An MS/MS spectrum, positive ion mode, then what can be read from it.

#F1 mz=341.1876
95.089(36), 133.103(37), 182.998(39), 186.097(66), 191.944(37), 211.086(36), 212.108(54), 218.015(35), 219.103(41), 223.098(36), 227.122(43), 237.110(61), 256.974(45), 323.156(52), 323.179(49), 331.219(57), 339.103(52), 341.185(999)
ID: Best ion formula, uncertain: C20H25N2O3+. RT 103 s.

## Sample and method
Organism or sample type: Homo sapiens
Acquired on: impact
Extract: ethanol-water (9:1)
Time: day 12
Method: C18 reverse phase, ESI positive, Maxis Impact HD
Clinical group: healthy
Material: feces
Project: Malawi Legume Study
